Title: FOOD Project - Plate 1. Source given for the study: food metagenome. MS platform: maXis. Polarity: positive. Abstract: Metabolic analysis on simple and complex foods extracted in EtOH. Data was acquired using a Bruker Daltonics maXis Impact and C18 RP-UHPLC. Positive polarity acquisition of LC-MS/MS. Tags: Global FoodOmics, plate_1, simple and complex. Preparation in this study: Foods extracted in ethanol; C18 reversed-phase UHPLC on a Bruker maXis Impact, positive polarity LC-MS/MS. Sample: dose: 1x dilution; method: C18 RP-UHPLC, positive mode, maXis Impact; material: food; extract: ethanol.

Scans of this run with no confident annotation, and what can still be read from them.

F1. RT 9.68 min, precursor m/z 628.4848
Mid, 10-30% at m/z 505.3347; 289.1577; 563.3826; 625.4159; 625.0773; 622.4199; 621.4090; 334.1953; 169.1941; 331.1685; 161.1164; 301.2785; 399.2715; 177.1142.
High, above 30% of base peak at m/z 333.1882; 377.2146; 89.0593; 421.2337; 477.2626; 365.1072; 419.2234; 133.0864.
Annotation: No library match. Formula: undetermined. Low-mass fragments fit 169.1941 C12H25+, 89.0593 C4H9O2+. Possible markers: 89.0593 (polyethylene glycol unit).

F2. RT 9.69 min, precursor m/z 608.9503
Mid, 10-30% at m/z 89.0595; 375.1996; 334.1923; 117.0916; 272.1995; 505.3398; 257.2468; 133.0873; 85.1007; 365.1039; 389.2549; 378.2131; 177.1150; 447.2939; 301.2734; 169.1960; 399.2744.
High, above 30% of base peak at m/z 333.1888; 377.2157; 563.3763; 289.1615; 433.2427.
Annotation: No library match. Formula: undetermined. Low-mass fragments fit 169.1960 C12H25+, 89.0595 C4H9O2+, 85.1007 C6H13+. Possible markers: 89.0595 (polyethylene glycol unit).

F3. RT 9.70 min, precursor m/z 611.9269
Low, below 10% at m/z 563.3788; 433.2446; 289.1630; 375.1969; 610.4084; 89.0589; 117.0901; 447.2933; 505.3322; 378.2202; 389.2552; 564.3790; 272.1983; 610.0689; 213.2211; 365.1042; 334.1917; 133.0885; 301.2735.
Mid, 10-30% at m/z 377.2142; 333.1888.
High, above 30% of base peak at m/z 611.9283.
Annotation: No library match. Formula: undetermined. Low-mass fragments fit 89.0589 C4H9O2+. Possible markers: 89.0589 (polyethylene glycol unit).

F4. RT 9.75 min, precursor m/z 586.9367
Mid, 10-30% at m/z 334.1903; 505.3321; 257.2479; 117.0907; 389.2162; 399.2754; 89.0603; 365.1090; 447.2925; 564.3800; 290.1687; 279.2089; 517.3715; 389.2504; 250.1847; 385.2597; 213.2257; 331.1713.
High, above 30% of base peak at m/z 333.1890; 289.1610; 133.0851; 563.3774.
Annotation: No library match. Formula: undetermined. Low-mass fragments fit 89.0603 C4H9O2+. Possible markers: 89.0603 (polyethylene glycol unit).

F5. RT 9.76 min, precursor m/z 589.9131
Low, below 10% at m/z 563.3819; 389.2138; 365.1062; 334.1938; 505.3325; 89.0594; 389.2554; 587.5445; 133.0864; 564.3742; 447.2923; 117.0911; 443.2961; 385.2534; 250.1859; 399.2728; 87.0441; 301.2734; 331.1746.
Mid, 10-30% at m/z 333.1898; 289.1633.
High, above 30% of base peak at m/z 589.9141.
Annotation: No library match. Formula: undetermined. Low-mass fragments fit 89.0594 C4H9O2+, 87.0441 C4H7O2+.

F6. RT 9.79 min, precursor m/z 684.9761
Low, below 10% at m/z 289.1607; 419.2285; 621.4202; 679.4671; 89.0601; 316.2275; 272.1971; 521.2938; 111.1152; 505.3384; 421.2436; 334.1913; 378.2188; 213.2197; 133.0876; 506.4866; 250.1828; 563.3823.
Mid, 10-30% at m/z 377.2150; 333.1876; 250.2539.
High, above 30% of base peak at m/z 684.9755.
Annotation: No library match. Formula: undetermined. Low-mass fragments fit 111.1152 C8H15+, 89.0601 C4H9O2+. Possible markers: 89.0601 (polyethylene glycol unit).

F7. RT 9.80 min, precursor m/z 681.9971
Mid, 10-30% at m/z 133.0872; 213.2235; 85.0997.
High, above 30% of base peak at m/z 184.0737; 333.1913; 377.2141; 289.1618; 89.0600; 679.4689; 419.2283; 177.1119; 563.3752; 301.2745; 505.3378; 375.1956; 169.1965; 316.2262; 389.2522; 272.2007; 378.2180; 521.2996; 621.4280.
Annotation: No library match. Formula: undetermined. Low-mass fragments fit 169.1965 C12H25+, 89.0600 C4H9O2+, 85.0997 C6H13+. Possible markers: 89.0600 (polyethylene glycol unit).

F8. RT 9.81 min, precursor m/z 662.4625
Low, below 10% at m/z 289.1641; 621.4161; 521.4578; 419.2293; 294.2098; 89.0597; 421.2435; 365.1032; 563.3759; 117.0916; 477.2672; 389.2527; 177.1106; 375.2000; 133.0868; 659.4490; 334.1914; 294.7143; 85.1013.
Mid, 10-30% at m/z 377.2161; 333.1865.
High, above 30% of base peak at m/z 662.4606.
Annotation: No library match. Tentative formulas, best first: C38H64NO8+ 0.24. Low-mass fragments fit 89.0597 C4H9O2+, 85.1013 C6H13+. Possible markers: 89.0597 (polyethylene glycol unit).

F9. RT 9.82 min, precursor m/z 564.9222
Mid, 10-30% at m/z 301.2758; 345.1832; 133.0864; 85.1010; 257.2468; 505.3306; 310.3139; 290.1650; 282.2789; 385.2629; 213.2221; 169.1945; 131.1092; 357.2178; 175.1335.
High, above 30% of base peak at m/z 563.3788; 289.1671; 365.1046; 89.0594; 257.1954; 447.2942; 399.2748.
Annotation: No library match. Formula: undetermined. Low-mass fragments fit 169.1945 C12H25+, 89.0594 C4H9O2+, 85.1010 C6H13+. Possible markers: 89.0594 (polyethylene glycol unit).

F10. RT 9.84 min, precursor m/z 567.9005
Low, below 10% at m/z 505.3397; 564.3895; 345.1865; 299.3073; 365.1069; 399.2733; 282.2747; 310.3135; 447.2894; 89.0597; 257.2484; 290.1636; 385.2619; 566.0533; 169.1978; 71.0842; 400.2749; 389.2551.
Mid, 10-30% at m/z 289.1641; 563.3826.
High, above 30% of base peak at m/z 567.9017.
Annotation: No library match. Formula: undetermined. Low-mass fragments fit 89.0597 C4H9O2+, 71.0842 C5H11+. Possible markers: 89.0597 (polyethylene glycol unit).

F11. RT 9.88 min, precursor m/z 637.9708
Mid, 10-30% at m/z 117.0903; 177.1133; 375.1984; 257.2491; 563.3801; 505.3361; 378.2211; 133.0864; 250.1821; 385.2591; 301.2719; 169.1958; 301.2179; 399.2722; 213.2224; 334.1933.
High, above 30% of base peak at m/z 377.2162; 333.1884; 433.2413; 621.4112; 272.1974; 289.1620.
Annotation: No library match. Formula: undetermined. Low-mass fragments fit 169.1958 C12H25+.

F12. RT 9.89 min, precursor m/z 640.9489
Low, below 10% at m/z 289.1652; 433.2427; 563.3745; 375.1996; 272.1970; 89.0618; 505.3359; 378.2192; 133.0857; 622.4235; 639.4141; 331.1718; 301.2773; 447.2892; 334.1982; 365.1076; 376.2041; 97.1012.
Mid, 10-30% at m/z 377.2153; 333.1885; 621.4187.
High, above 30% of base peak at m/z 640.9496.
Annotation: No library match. Formula: undetermined. Low-mass fragments fit 97.1012 C7H13+.

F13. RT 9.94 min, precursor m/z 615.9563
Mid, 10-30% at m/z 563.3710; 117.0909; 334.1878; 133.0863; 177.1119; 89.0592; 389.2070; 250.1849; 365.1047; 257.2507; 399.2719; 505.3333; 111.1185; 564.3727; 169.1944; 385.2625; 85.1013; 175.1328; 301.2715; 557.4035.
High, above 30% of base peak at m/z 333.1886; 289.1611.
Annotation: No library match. Formula: undetermined. Low-mass fragments fit 169.1944 C12H25+, 89.0592 C4H9O2+, 85.1013 C6H13+. Possible markers: 89.0592 (polyethylene glycol unit).

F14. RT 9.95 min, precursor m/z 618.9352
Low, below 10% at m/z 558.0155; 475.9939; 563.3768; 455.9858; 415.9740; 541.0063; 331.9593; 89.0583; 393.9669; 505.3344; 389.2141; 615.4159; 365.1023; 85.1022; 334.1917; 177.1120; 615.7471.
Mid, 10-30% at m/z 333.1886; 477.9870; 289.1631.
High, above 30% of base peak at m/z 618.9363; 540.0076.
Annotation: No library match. Formula: undetermined. Low-mass fragments fit 89.0583 C4H9O2+, 85.1022 C6H13+.

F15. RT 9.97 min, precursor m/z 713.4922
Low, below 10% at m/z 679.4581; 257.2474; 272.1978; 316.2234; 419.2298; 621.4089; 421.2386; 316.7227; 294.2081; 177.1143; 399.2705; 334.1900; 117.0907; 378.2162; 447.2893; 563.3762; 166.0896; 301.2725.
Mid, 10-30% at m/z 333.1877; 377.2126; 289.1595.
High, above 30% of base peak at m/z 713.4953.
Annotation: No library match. Formula: undetermined.
